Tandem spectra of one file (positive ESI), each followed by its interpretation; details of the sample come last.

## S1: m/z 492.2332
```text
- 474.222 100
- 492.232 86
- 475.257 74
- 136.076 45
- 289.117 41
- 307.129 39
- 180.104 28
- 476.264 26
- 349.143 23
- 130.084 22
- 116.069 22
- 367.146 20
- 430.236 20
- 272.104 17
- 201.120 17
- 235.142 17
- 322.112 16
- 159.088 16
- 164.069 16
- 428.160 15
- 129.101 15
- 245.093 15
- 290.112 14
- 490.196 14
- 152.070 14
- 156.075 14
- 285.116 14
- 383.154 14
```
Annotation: Mass differences fit H2O to 474.222. Small ions: 136.076 C8H10NO+. Possible markers: 136.076 (tyrosine immonium). Retention 4.1 min.

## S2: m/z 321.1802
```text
- 196.097 100 = C10H14NO3+
- 178.087 25 = C10H12NO2+
- 321.180 18 = C17H25N2O4+ (precursor)
- 126.091 13 = C7H12NO+
- 180.101 11 = C10H14NO2+
- 222.145 11
- 136.077 9
- 164.070 8 = C9H10NO2+
- 150.090 8
- 197.101 8
- 130.064 7
- 182.117 6 = C10H16NO2+
- 198.093 6
- 132.083 6
- 145.101 6 = C11H13+
- 234.110 6
- 137.082 6 = C5H13O4+
- 151.035 6
- 108.083 5
- 163.088 5
- 189.067 5 = C10H9N2O2+
- 192.077 5
- 203.131 5
- 148.111 5
- 132.103 5
- 240.090 5
- 292.092 5
- 149.112 4
```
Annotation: Tentative composition C17H25N2O4+. Retention 4.1 min.

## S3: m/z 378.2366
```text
- 120.080 100 = C8H10N+
- 217.137 27
- 185.164 24 = C10H21N2O+
- 219.147 17
- 238.053 16
- 279.170 15 = C15H23N2O3+
- 172.114 13
- 144.084 9
- 233.165 9 = C14H21N2O+
- 132.101 9
- 204.101 8 = C12H14NO2+
- 136.075 8 = C8H10NO+
- 319.165 8 = C17H23N2O4+
- 218.136 8
- 166.086 7 = C9H12NO2+
- 178.033 7
- 180.101 7 = C10H14NO2+
- 264.119 7
- 130.067 7
- 155.081 7 = C7H11N2O2+
- 273.156 6
- 280.169 6 = C19H22NO+
- 142.081 6
- 220.031 6
- 312.125 6
- 176.106 6 = C11H14NO+
- 376.186 6
- 361.199 6
```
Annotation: Tentative composition C20H32N3O4+. Retention 4.1 min.
Structure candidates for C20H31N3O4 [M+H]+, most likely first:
Phe-Val-Ile, CCC(C)C(NC(=O)C(NC(=O)C(N)Cc1ccccc1)C(C)C)C(=O)O (0.10)
Val-Phe-Ile, CCC(C)C(NC(=O)C(Cc1ccccc1)NC(=O)C(N)C(C)C)C(=O)O (0.07)
Val-Leu-Phe, CC(C)CC(NC(=O)C(N)C(C)C)C(=O)NC(Cc1ccccc1)C(=O)O (0.06)
Val-Ile-Phe, CCC(C)C(NC(=O)C(N)C(C)C)C(=O)NC(Cc1ccccc1)C(=O)O (0.06)
Phe-Leu-Val, CC(C)CC(NC(=O)C(N)Cc1ccccc1)C(=O)NC(C(=O)O)C(C)C (0.04)
other (0.67)

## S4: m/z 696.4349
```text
- 177.111 100 = C8H17O4+
- 182.082 67
- 133.086 61 = C6H13O3+
- 180.102 45 = C10H14NO2+
- 110.075 38
- 679.415 38 = C30H63O16+
- 156.078 32
- 373.137 31 = C16H23NO9+•
- 229.149 28
- 370.181 28
- 279.135 27
- 347.155 26 = C12H27O11+
- 359.157 26 = C16H25NO8+•
- 612.179 26
- 221.132 25 = C17H17+
- 200.137 25
- 694.348 24
- 166.086 24 = C9H12NO2+
- 340.091 24
- 173.129 23
- 353.110 23 = C13H21O11+
- 164.068 23
- 452.204 23
- 694.244 23
- 201.123 22
- 227.176 22
- 284.133 22 = C10H22NO8+
- 354.177 22 = C14H28NO9+
```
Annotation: The ion is C30H66NO16+. This scan alone may not settle the call. Retention 4.2 min.

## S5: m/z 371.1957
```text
- 371.196 100 = C21H27N2O4+ (precursor)
- 271.144 36 = C16H19N2O2+
- 272.146 9
- 171.091 6 = C11H11N2+
- 253.133 6 = C16H17N2O+
- 209.108 3 = C14H13N2+
- 180.064 3
- 197.107 3 = C13H13N2+
- 309.116 2
- 353.189 2
- 132.083 2
- 161.111 2
- 126.097 2
- 180.100 2
- 136.075 2 = C8H10NO+
- 369.180 2
- 101.059 2 = C5H9O2+
- 273.154 2
- 225.138 2 = C15H17N2+
- 120.078 2
- 228.066 2 = C13H10NO3+
- 212.093 2
- 327.167 2
- 201.122 2
- 269.133 2
- 129.107 2
- 210.111 2
- 121.063 2
```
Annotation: Likely formula C21H26N2O4 ([M+H]+, ion C21H27N2O4+). Retention 4.3 min.

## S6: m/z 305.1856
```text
- 180.102 100 = C10H14NO2+
- 138.091 16 = C8H12NO+
- 181.104 11
- 121.088 9
- 136.074 8
- 228.105 6
- 174.060 6
- 202.080 6
- 244.127 6
- 244.104 5
- 243.115 5
- 146.061 5 = C9H8NO+
- 123.108 5
- 124.077 5
- 260.138 5
- 152.078 4
- 261.104 4
- 120.079 4
- 163.114 4
- 173.103 4
- 244.160 4
- 146.028 4
- 161.058 4
- 240.085 4
- 169.101 4
- 303.131 4
- 166.085 4
- 270.140 4
```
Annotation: Likely formula C17H24N2O3 ([M+H]+, ion C17H25N2O3+). Retention 4.3 min.

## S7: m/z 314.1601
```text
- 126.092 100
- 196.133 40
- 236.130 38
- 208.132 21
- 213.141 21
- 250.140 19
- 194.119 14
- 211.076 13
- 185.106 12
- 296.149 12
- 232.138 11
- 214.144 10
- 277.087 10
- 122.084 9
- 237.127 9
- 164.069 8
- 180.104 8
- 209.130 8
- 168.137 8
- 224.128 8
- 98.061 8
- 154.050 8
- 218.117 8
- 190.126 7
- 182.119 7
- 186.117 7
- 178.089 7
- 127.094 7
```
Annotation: Mass differences fit H2O to 296.149. Small ions: 126.092 C7H12NO+. Retention 4.3 min.

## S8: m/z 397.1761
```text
- 272.128 100 = C16H18NO3+
- 351.168 42 = C21H23N2O3+
- 190.087 29 = C11H12NO2+
- 273.131 21
- 352.175 12
- 118.065 9 = C8H8N+
- 397.178 8 = C22H25N2O5+ (precursor)
- 164.071 7 = C9H10NO2+
- 191.089 6
- 212.109 5
- 117.070 5 = C9H9+
- 257.101 4
- 150.094 4
- 146.094 3
- 180.102 3
- 110.067 3
- 198.090 3
- 131.073 3
- 274.134 3
- 126.091 3
- 237.165 3
- 380.144 3
- 353.184 3
- 108.043 3
- 202.085 3
- 144.082 3
- 196.113 3
- 197.084 3
```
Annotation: [M+H]+ of C22H24N2O5; probably Benazeprilat, O=C(O)CN1C(=O)C(NC(CCc2ccccc2)C(=O)O)CCc2ccccc21 or a near isomer. Likely class: Carboxylic acids and derivatives. Retention 4.4 min.
Structure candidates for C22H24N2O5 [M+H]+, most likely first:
Benazeprilat, O=C(O)CN1C(=O)C(NC(CCc2ccccc2)C(=O)O)CCc2ccccc21 (0.82)
CC1(NC(CCc2ccccc2)C(=O)O)Cc2ccccc2N(CC(=O)O)C1=O (0.06)
CC(C(=O)O)N1C(=O)C(NC(CCc2ccccc2)C(=O)O)Cc2ccccc21 (0.04)
other (0.08)

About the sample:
Species: Homo sapiens
MS platform: maXis
Study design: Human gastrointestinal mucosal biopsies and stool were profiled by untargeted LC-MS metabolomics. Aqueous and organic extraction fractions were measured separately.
Method: aqueous extract, maXis
Material: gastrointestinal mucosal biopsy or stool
Study: Human dataset
Keywords: Human, Gastrointestinal tract
